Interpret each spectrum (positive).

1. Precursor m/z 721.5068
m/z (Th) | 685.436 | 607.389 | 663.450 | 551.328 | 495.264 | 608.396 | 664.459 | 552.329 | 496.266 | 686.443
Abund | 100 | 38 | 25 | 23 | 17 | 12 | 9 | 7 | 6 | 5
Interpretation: Best ion formula, uncertain: C44H70N2O4P+. This ion alone may not settle the call. Retention time: 772 s.

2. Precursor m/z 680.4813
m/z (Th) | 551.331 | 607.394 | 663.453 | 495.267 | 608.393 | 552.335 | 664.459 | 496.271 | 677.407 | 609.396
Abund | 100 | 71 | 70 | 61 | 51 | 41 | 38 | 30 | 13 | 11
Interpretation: Likely Tris(2,4-di-tert-butylphenyl)phosphate, CC(C)(C)c1ccc(OP(=O)(Oc2ccc(C(C)(C)C)cc2C(C)(C)C)Oc2ccc(C(C)(C)C)cc2C(C)(C)C)c(C(C)(C)C)c1 (C42H63O4P, [M+NH4]+). Likely class: Organic phosphoric acids and derivatives. Retention time: 769 s.
Peaks:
- 495.267 = C30H40O4P+
- 551.331 = C34H48O4P+
- 607.394 = C38H56O4P+ (loss of C4H11N)
- 663.453 = C42H64O4P+ (loss of NH3)
Ranked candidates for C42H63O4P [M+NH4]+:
- Tris(2,4-di-tert-butylphenyl)phosphate, CC(C)(C)c1ccc(OP(=O)(Oc2ccc(C(C)(C)C)cc2C(C)(C)C)Oc2ccc(C(C)(C)C)cc2C(C)(C)C)c(C(C)(C)C)c1: 0.81
- not listed: 0.19

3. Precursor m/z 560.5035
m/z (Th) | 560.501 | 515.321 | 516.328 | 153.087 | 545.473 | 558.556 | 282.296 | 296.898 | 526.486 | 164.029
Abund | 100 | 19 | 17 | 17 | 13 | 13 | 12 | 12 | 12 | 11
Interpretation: Ion formula C34H67NNaO3+; adduct and structure open. This ion alone may not settle the call. Retention time: 750 s.

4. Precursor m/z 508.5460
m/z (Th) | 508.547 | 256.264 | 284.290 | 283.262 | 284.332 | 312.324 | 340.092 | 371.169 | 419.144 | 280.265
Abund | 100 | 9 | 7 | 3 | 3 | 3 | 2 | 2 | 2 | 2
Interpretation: Best ion formula, uncertain: C34H70NO+. Retention time: 758 s.

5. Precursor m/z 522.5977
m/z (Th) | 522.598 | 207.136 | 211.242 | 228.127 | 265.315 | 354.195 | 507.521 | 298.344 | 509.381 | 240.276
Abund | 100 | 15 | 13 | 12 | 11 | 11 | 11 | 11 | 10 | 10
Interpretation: Best ion formula, uncertain: C36H76N+. Retention time: 780 s.

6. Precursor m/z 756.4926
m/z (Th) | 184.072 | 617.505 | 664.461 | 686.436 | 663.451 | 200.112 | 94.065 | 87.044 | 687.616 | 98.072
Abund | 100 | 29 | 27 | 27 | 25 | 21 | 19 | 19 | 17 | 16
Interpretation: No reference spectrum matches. No formula scored well. By mass alone: 94.065 C6H8N+, 87.044 C4H7O2+. Retention time: 778 s.

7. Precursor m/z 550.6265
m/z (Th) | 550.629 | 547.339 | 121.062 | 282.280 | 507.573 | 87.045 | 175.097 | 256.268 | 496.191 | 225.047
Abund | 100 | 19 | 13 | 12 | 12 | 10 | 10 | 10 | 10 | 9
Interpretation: Best ion formula, uncertain: C38H80N+. A better scan would help confirm this. Retention time: 753 s.

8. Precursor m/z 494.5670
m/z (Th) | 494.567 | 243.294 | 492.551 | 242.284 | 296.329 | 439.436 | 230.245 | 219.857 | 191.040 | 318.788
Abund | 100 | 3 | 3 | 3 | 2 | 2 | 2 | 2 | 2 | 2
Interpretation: Best ion formula, uncertain: C34H72N+. Retention time: 761 s.

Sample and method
Source given for the study: Homo sapiens
Acquired on: maXis
Preparation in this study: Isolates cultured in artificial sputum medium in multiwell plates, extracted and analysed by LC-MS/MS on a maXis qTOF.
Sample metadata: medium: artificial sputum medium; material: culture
Dataset: CF Strains ASM Media
